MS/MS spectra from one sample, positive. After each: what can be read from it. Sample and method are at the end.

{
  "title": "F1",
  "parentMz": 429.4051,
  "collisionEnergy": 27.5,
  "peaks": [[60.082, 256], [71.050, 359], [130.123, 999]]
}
Ion formula probably C25H53N2O3+. Estimated probability 0.77.

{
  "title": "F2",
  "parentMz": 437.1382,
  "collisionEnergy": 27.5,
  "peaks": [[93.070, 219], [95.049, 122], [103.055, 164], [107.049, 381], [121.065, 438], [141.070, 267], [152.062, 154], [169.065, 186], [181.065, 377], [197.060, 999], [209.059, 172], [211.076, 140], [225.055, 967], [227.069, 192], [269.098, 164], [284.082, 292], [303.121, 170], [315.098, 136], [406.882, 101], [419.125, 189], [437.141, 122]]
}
By mass alone: 141.070 C11H9+, 121.065 C8H9O+, 107.049 C7H7O+, 103.055 C8H7+, 93.070 C7H9+. No confident formula. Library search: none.

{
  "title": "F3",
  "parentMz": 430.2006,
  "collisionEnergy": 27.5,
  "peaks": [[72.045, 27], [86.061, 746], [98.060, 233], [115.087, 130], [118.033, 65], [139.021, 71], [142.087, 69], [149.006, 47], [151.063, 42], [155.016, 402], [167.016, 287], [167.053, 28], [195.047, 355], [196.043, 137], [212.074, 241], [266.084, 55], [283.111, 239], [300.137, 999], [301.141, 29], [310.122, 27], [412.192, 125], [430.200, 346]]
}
Mass differences fit H2O to 412.192. Ion formula probably C19H32N3O6S+. Estimated probability 0.80.

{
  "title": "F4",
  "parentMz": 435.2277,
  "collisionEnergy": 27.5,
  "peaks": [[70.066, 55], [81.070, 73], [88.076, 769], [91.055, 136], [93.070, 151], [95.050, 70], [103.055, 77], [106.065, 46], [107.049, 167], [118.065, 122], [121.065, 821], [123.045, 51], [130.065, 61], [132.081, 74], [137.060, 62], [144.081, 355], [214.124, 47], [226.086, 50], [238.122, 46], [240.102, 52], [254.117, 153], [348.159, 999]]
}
Ion formula probably C26H31N2O4+. Estimated probability 0.67.

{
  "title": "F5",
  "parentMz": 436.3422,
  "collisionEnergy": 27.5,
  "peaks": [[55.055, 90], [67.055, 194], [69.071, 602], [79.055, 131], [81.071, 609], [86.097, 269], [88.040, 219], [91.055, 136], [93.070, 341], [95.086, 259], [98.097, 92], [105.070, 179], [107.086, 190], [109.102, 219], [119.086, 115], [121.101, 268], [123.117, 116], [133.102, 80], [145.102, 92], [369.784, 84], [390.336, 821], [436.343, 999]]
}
C26H46NO4+; most likely C26H45NO4 as [M+H]+. No structure assigned. Estimated probability 0.75.

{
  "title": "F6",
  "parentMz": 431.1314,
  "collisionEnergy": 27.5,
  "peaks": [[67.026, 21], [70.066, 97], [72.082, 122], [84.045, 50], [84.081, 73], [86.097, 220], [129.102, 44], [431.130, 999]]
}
By mass alone: 86.097 C5H12N+, 84.081 C5H10N+, 84.045 C4H6NO+, 70.066 C4H8N+. No confident formula. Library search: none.

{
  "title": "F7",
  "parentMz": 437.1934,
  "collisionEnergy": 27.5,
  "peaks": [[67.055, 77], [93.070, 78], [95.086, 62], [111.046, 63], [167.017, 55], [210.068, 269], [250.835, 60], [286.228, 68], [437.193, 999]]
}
Ion formula probably C22H25N6O4+. Estimated probability 0.63.
Possible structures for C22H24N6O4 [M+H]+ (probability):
COc1ccc(-c2ccc(C(=O)NC(c3nn[nH]n3)C3CCCCC3)c([N+](=O)[O-])c2)cc1 0.46
none of these 0.54

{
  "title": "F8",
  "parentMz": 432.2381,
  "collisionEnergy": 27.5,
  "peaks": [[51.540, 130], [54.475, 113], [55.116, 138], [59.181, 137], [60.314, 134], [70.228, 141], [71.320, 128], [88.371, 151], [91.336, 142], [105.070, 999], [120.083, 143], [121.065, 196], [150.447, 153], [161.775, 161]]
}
Ion formula probably C24H34NO6+. Some main peaks are unassigned, so the spectrum may be mixed.

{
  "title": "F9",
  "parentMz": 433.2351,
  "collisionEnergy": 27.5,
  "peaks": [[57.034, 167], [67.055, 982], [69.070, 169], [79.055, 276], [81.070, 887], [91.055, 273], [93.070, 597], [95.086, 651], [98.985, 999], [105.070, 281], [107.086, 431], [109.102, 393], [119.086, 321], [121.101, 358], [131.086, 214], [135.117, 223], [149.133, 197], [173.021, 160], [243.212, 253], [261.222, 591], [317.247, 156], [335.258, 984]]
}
By mass alone: 109.102 C8H13+, 107.086 C8H11+, 95.086 C7H11+, 93.070 C7H9+, 81.070 C6H9+. No confident formula. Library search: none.

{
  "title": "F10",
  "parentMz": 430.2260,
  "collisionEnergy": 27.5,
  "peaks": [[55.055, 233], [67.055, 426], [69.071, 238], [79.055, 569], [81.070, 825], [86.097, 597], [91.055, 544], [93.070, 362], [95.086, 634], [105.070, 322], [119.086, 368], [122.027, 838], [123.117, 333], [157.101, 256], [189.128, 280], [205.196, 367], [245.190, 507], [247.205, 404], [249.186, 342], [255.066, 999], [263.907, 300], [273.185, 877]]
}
By mass alone: 95.086 C7H11+, 91.055 C7H7+, 86.097 C5H12N+, 81.070 C6H9+, 79.055 C6H7+. No confident formula. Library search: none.

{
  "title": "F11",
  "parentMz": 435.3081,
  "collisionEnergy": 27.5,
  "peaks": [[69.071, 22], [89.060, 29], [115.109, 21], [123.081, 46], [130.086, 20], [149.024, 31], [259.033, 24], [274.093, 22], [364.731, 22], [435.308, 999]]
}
[M+Na]+ of C24H44O5; probably CCCCCCCCCCCCCCCCC1(OC)C=CC(CC(=O)OC)OO1 or a near isomer.

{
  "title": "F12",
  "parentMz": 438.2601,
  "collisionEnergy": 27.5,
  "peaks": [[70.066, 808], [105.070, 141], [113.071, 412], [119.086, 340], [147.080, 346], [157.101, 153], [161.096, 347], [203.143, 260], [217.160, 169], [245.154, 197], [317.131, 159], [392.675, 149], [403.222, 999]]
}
Ion formula probably C22H36N3O6+. Estimated probability 0.76.
Possible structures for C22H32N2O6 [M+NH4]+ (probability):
Hexoprenaline, Oc1ccc(C(O)CNCCCCCCNCC(O)c2ccc(O)c(O)c2)cc1O 0.30
none of these 0.70

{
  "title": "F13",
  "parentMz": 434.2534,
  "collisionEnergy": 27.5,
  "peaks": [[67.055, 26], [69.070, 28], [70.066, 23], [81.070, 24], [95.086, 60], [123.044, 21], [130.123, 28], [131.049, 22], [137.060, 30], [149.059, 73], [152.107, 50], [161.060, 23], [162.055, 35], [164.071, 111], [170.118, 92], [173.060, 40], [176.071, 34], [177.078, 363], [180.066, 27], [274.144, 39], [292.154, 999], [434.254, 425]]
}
Ion formula probably C24H36NO6+.

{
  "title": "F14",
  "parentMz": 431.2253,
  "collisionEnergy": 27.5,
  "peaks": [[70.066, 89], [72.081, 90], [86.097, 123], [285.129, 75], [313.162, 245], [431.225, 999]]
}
Ion formula probably C23H29F2N4O2+. Estimated probability 0.62.

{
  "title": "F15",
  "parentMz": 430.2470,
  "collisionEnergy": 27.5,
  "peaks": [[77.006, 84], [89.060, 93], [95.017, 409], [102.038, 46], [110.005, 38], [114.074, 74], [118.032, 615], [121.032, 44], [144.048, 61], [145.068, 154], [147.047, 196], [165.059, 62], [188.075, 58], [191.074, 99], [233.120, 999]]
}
By mass alone: 89.060 C4H9O2+. Candidate ion formulas, none certain: C18H40NO8S+ (score 0.10, explains 84%). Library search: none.

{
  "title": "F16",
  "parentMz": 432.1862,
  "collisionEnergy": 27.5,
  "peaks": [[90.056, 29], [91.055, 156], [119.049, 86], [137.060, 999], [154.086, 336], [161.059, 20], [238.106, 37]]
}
Ion formula probably C19H30NO10+. Estimated probability 0.80.

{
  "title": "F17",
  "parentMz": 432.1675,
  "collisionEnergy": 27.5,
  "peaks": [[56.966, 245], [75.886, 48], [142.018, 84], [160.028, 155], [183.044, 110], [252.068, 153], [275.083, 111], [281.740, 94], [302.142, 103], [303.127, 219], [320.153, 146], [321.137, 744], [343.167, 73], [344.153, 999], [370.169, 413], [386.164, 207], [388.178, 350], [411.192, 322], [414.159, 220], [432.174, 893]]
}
Mass differences fit H2O to 414.159, CO2 to 388.178, CH2O2 to 386.164. Candidate ion formulas, none certain: C17H33NNaO6P2+ (score 0.23, explains 77%); C22H27ClN3O4+ (score 0.09, explains 71%). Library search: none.

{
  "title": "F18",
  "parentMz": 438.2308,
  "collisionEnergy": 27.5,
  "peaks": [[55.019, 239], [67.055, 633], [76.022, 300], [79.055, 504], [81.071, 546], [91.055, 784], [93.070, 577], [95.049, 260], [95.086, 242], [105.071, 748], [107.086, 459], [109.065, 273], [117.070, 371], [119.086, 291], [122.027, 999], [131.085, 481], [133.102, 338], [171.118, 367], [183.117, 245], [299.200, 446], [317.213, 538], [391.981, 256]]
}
Ion formula probably C23H36NO5S+. Estimated probability 0.83.

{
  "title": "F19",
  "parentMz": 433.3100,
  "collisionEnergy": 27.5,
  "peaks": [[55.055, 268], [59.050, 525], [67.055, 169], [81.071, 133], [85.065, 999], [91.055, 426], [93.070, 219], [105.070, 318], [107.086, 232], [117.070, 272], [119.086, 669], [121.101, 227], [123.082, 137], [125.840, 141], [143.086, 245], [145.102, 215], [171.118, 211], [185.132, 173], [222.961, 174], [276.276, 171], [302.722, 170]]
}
Ion formula probably C30H41O2+. Estimated probability 0.81.
Possible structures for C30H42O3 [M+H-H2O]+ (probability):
CC(C=CC=C(C)C=CC1=C(C)CC(O)CC1(C)C)=CC=CC=C(C)C=CC(=O)C(C)(C)O 0.06
CC(C=CC=C(C)C=CC12OC1(C)CC(O)CC2(C)C)=CC=CC=C(C)C=CC=C(C)CO (in silico) 0.05
none of these 0.89

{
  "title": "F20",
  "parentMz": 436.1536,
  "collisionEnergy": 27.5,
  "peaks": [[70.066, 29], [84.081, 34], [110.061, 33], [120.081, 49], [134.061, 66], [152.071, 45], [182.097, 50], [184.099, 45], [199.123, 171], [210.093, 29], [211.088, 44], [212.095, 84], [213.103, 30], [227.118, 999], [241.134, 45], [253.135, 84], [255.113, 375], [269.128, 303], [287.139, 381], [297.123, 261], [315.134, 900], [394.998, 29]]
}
Ion formula probably C20H26N3O6S+. Estimated probability 0.66.

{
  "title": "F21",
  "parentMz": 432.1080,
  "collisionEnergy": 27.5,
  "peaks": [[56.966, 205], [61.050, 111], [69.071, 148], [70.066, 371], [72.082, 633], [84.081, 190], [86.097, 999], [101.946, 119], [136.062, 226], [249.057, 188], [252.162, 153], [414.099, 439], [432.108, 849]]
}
Mass differences fit H2O to 414.099. By mass alone: 136.062 C5H6N5+, 86.097 C5H12N+, 84.081 C5H10N+. No confident formula. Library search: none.

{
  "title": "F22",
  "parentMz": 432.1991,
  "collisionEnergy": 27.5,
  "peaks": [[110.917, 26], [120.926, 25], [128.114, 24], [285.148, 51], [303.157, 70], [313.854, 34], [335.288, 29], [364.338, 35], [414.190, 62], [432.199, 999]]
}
Mass differences fit H2O to 414.190, C5H7NO3 to 303.157. Ion formula probably C21H31NNaO7+.

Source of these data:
Source given for the study: Marchantia polymorpha
Mass spectrometer: Q Exactive
Study: Reference metabolome of Marchantia polymorpha, several tissues, redundant spectra removed
